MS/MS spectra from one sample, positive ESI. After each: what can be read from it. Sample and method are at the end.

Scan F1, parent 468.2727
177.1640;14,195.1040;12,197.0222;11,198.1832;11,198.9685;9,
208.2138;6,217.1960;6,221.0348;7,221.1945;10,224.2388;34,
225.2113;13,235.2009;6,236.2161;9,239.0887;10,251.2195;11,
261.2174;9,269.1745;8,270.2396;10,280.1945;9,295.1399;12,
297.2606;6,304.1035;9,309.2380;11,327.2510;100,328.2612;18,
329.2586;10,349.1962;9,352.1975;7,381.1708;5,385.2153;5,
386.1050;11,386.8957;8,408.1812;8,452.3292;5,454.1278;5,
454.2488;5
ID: Ion formula probably C21H43NO8P+. This scan alone may not settle the call. Elutes at 334 s.

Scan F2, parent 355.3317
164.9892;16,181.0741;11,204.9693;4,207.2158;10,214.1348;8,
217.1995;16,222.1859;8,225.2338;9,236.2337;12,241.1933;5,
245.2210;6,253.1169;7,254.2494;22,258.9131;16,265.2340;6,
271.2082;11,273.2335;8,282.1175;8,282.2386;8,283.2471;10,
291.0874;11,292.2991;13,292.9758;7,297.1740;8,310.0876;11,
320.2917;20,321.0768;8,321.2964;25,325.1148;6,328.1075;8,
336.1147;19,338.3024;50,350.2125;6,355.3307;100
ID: Ion formula probably C21H43N2O2+. This scan alone may not settle the call. Elutes at 350 s.

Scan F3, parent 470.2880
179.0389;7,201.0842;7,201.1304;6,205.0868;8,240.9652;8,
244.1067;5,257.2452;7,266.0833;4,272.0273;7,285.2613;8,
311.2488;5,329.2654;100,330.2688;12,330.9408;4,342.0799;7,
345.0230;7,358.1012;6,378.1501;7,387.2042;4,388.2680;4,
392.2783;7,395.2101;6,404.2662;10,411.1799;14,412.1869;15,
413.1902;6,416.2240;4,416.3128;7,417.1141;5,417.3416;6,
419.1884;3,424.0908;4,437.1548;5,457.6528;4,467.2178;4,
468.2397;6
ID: Ion formula probably C21H45NO8P+. Elutes at 361 s.

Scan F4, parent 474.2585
176.9957;5,195.0003;9,210.9538;2,225.0876;2,306.9033;2,
311.2587;53 <C19H35O3+>,311.9488;2,312.1880;2,312.2596;12,313.2690;3,
327.9606;4,331.1883;2,333.2399;3,341.2463;4,351.2473;11,
352.2547;3,353.2928;2,361.9365;3,373.1435;3,413.2081;14,
414.2296;3,417.3591;3,429.1754;6,430.1743;7,431.1708;4,
431.2178;100 <C19H37NaO7P+ loss of C2H5N>,432.2198;21,433.2303;4 <C19H39NaO7P+ loss of C2H3N>,435.1707;2,447.1850;44,
447.3817;3,448.1788;6,452.1713;2,465.1895;7
ID: A weak lead: LPE 16:1, C21H42NO7P, [M+Na]+. Estimated probability 0.51. Elutes at 364 s.

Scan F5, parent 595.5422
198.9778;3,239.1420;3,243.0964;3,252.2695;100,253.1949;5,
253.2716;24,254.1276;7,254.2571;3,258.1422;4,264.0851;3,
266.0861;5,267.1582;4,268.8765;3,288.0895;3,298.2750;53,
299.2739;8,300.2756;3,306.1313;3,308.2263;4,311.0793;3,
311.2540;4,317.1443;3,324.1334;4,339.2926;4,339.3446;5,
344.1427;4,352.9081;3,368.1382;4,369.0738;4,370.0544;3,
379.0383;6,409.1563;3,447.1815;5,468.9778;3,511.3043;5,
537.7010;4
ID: Possibly a dimer of the ion at 298.2750. Tentative formulas, best first: C36H71N2O4+ 0.23. Elutes at 370 s.

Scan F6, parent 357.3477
188.0710;11,189.0707;7,197.0811;5,205.0990;7,210.1795;4,
213.0728;4,224.1982;4,226.2201;5,236.1035;3,237.2257;4,
252.2298;7,252.2663;5,254.2425;5,255.2496;4,259.2080;12,
266.2763;4,272.1632;5,272.2572;4 <C16H34NO2+ loss of C5H11N>,275.0856;4,285.0936;4,
294.3163;9 <C20H40N+ loss of CH5NO2>,295.3146;10,308.2954;41 <C20H38NO+ loss of CH7NO>,309.3011;14,317.0905;4,
321.2036;4,322.3084;32,323.3191;7,337.3207;4,338.3072;11,
338.9774;3,339.3190;6,340.3217;70 <C21H42NO2+ loss of NH3>,341.3241;19,355.2423;4,
357.3488;100 <C21H45N2O2+ precursor>
ID: Ion formula probably C21H45N2O2+. Estimated probability 0.81. Elutes at 373 s.

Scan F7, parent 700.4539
219.1809;3,249.1591;2,259.1040;3,280.0950;2,312.1593;2,
339.3449;3,344.2651;2,358.3625;3,406.1368;2,425.2466;5 <C23H38O5P+>,
451.3546;2,453.2673;3,457.2679;3,466.2673;3,467.2491;2,
484.2846;7,487.2547;3,500.3493;2,505.3006;4,549.7645;2,
559.7069;2,569.3822;3,587.3818;16,588.3862;7,605.3928;13,
606.3964;2,623.4153;2,646.4183;5,664.4363;39,665.4368;20,
667.4430;3,682.4419;100 <C37H65NO8P+ loss of H2O>,683.4523;44 <C37H66NO8P+•>,684.4500;12,685.4460;2,
700.4561;5 <C37H67NO9P+ precursor>
ID: Ion formula probably C37H67NO9P+. This ion alone may not settle the call. Estimated probability 0.62. Elutes at 376 s.

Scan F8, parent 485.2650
200.0147;3,206.9246;3,239.1148;3,294.1715;3,294.9233;4,
313.2709;8,313.2980;6,314.2772;4,325.2023;2,325.2747;18 <C20H37O3+>,
339.3073;3,348.2704;3,365.2674;3,370.2262;3,372.7989;5,
383.2248;3,385.0681;3,386.1783;2,387.2673;3,405.1758;3,
408.6767;5,413.3408;2,423.1413;3,425.3369;2,427.2268;9,
431.3616;4,432.3674;2,443.1837;4,443.2204;3,445.2319;100 <C20H39NaO7P+ loss of C3H4>,
445.3018;2,446.2368;3,461.1959;27,462.1971;7,463.2166;4,
479.2015;3
ID: Ion formula probably C23H43NaO7P+. This ion alone may not settle the call. Estimated probability 0.55. Elutes at 385 s.

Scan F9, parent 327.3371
239.2378;5 <C16H31O+ loss of C4H12N2>,240.2371;3,256.2639;13 <C16H34NO+ loss of C4H9N>,310.3104;100 <C20H40NO+ loss of NH3>,311.3138;25,
312.3160;3
ID: C20H43N2O+; most likely C20H42N2O as [M+H]+. No structure assigned. Class: Fatty Acyls. Estimated probability 0.99. Elutes at 390 s.
Structure candidates for C20H42N2O [M+H]+, most likely first: 30% palmitoylputrescine, CCCCCCCCCCCCCCCC(=O)NCCCCN; 4% N-(2-aminoethyl)octadecanamide, CCCCCCCCCCCCCCCCCC(=O)NCCN; 66% something else

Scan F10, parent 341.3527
239.2349;25,240.2396;5,256.2625;30 <C16H34NO+ loss of C5H11N>,257.2650;4,322.3131;3,
324.3263;100 <C21H42NO+ loss of NH3>,325.3290;27,341.3524;74 <C21H45N2O+ precursor>
ID: Ion formula probably C21H45N2O+. This scan alone may not settle the call. Estimated probability 0.73. Elutes at 394 s.
Structure candidates for C21H44N2O [M+H]+, most likely first: 11% N-(3-aminopropyl)octadecanamide, CCCCCCCCCCCCCCCCCC(=O)NCCCN; 89% something else

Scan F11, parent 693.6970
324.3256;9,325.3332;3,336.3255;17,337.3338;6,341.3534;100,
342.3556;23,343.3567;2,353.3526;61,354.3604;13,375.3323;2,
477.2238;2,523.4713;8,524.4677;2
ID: Tentative formulas, best first: C43H89N4O2+ 0.38. Elutes at 400 s.

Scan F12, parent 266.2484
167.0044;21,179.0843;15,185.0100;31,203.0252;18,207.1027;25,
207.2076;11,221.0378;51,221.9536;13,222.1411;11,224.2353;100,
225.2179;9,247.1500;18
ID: Ion formula probably C17H32NO+. This scan alone may not settle the call. Much of the strong signal is not assigned to this ion. Elutes at 411 s.

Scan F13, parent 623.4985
207.2152;3,224.2372;100 <C15H30N+>,225.2400;17,235.2110;2,266.2464;39 <C17H32NO+>,
267.2479;8,270.2425;50 <C16H32NO2+>,271.2438;9,312.2532;9 <C18H34NO3+>,313.2566;3
ID: Ion formula probably C36H67N2O6+. Estimated probability 0.65. Elutes at 411 s.

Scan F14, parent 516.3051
188.0523;6,195.1194;6,198.9800;5,215.1878;6,216.0663;6,
224.8305;5,247.0036;6,249.1160;5,256.2300;5,257.1683;10,
267.1198;5,291.2284;9 <C17H32NaO2+>,292.2320;8,301.0835;6,312.2904;10 <C19H38NO2+>,
315.0727;5,318.1020;18,323.1820;6,350.0716;9,350.3401;5,
353.3038;100,354.3043;12,354.3578;7,355.3093;8,379.1103;6,
386.4709;9,393.2986;10 <C22H42NaO4+>,398.2162;6,411.9347;5,431.3127;6,
441.2160;6,460.2540;6,473.2691;16,482.7711;8,489.2173;10,
490.2537;6
ID: A weak lead: LPE 19:1, C24H48NO7P, [M+Na]+. Estimated probability 0.57. Elutes at 413 s.

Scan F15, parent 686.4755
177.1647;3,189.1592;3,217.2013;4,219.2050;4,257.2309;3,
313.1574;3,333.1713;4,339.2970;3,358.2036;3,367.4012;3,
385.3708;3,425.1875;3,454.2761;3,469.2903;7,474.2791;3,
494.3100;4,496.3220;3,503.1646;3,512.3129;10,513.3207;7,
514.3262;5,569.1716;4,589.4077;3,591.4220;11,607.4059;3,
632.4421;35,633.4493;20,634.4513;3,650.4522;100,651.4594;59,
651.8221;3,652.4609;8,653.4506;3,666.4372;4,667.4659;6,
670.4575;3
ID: Neutral losses: 2 H2O to 650.4522, 3 H2O to 632.4421. Elutes at 415 s.

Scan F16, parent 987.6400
216.0639;5 <C5H15NO6P+>,279.2674;2,322.3108;6 <C21H40NO+>,323.3144;2,353.3051;100 <C22H41O3+>,
354.3088;24,355.3123;4,433.2725;10,434.2743;4,476.3127;29 <C24H47NO6P+>,
477.3180;7,494.3238;76,495.3263;18,496.3271;4
ID: Ion formula probably C48H97N2O14P2+. Class: Glycerophospholipids. Estimated probability 0.83. Elutes at 419 s.

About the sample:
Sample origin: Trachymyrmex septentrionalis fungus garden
MS platform: maXis
Sample: extract: dichloromethane/methanol; method: C18 reversed phase, ESI, maXis Q-TOF; material: fungus garden
Project: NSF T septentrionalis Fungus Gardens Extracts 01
